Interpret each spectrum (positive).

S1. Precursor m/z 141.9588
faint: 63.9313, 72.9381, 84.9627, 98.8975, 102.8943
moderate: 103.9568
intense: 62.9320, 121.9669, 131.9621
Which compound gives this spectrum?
Reads as inorganic or metal-containing ion. tR 5.5 min.

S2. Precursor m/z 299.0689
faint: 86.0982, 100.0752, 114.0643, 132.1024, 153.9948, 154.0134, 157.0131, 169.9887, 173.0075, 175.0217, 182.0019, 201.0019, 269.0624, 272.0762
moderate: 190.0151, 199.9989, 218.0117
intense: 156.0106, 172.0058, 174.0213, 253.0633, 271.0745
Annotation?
Probably not a sample metabolite as such: iron adduct ion, FeC11H19N2O4+. tR 0.5 min.

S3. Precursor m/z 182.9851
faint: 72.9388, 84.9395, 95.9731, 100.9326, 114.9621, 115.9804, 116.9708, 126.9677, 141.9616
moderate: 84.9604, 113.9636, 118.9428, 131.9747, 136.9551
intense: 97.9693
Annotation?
Reads as inorganic or metal-containing ion. tR 1.3 min.

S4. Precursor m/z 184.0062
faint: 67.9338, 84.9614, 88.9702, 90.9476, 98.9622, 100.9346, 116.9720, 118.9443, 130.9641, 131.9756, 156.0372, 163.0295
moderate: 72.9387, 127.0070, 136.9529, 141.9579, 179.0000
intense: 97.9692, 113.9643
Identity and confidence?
Reads as inorganic or metal-containing ion. tR 1.1 min.

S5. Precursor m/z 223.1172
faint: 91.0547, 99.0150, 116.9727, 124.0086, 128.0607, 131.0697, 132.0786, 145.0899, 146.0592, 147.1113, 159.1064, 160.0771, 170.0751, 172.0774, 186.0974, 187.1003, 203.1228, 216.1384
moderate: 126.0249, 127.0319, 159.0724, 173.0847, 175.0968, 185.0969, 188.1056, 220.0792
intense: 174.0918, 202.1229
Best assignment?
Small ions: 91.0547 C7H7+. tR 4.0 min.

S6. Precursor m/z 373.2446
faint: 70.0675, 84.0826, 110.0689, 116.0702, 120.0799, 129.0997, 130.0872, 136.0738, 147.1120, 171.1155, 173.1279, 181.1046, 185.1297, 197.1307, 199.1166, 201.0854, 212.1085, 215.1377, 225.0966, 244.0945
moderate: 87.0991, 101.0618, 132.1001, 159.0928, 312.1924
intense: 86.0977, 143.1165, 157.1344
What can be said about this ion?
The ion is C17H33N4O5+. This scan alone may not settle the call. tR 3.0 min.

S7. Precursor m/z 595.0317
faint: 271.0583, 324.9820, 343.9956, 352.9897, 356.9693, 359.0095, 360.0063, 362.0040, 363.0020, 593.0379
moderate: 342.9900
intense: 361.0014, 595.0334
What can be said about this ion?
Ranked ion formulas (unconfirmed): C14H21N4O18P2+ (90% of fragment height). tR 4.4 min.

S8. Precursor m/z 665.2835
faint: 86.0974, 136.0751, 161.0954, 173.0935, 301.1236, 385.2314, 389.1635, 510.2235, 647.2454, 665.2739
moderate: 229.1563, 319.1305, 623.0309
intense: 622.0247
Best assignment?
Ion formula probably C34H41N4O10+. Much of the strong signal is not assigned to this ion. tR 3.7 min.

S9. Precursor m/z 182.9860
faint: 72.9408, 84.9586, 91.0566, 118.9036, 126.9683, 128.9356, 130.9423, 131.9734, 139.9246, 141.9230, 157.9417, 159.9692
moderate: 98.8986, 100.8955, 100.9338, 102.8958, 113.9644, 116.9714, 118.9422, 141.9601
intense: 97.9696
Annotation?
Reads as inorganic or metal-containing ion. tR 6.8 min.

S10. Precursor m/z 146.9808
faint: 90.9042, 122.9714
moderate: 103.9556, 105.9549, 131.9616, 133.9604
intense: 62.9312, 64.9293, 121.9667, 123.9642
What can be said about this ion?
Reads as inorganic or metal-containing ion. tR 4.4 min.

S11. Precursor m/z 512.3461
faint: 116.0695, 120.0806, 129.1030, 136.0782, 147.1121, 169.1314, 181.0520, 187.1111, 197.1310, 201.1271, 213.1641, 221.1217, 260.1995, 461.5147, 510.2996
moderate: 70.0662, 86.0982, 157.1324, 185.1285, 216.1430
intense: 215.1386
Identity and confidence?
Likely formula C25H45N5O6 ([M+H]+, ion C25H46N5O6+). tR 3.6 min.
Ranked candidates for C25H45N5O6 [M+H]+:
CCC(C)C(NC(=O)C(C)N)C(=O)NC(CC(C)C)C(=O)N1CCCC1C(=O)NC(C(=O)O)C(C)C (in silico), p=4%
CC(C)CC(NC(=O)C(C)N)C(=O)NC(CC(C)C)C(=O)N1CCCC1C(=O)NC(C(=O)O)C(C)C (in silico), p=4%
CCC(C)C(NC(=O)C(C)N)C(=O)NC(C(=O)N1CCCC1C(=O)NC(C(=O)O)C(C)C)C(C)CC (in silico), p=3%
other, p=89%

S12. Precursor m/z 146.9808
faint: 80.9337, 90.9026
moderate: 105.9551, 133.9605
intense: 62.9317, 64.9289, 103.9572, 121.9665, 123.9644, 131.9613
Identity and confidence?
Reads as inorganic or metal-containing ion. tR 4.9 min.

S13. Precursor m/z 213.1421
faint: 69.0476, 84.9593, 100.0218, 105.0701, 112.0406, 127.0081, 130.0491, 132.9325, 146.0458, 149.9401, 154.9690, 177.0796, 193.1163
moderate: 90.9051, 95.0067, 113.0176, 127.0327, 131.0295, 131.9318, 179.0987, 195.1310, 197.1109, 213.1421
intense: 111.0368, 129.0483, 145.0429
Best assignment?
Neutral losses: H2O to 195.1310. tR 3.8 min.

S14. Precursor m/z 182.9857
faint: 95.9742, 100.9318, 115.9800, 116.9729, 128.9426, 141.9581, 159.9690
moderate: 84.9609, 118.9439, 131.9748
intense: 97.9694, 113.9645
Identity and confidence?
Reads as inorganic or metal-containing ion. tR 2.0 min.

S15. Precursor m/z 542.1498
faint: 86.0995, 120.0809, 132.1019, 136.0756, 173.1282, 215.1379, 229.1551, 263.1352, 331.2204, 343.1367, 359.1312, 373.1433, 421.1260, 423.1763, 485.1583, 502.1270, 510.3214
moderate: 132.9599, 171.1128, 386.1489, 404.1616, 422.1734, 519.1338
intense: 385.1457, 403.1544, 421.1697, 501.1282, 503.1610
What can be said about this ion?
Small ions: 120.0809 C8H10N+. tR 3.7 min.

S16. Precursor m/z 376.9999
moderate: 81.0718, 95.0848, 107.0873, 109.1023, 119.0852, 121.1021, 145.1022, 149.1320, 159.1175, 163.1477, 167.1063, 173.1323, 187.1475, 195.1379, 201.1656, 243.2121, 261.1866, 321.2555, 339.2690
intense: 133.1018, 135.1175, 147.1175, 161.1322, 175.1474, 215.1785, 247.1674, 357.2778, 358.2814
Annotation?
Small ions: 173.1323 C13H17+, 147.1175 C11H15+, 135.1175 C10H15+, 133.1018 C10H13+, 121.1021 C9H13+. tR 5.9 min.

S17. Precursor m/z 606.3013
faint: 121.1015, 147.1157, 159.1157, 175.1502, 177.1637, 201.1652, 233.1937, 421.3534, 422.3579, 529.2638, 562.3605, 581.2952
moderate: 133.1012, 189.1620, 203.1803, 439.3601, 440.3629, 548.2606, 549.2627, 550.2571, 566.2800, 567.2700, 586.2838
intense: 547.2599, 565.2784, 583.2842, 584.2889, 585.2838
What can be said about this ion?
Small ions: 133.1012 C10H13+, 121.1015 C9H13+. tR 6.4 min.

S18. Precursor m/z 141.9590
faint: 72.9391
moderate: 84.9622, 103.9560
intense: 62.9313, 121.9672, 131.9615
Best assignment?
Reads as inorganic or metal-containing ion. tR 5.0 min.

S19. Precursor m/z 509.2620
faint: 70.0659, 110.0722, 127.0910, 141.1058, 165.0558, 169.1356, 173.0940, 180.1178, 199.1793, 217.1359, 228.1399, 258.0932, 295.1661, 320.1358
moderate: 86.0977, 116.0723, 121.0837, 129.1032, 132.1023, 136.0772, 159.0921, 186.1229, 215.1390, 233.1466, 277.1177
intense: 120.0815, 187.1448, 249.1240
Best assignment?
Small ions: 159.0921 C10H11N2+, 132.1023 C6H14NO2+, 129.1032 C6H13N2O+, 120.0815 C8H10N+, 70.0659 C4H8N+. Commonly read as 120.0815 (phenylalanine immonium), though other structures fit. tR 3.1 min.

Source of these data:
Species: Acinonyx jubatus
Acquired on: maXis
This injection: extract: 50% methanol; method: C18 UHPLC, maXis Q-TOF, positive mode; material: feces; treatment: beef-only diet
Data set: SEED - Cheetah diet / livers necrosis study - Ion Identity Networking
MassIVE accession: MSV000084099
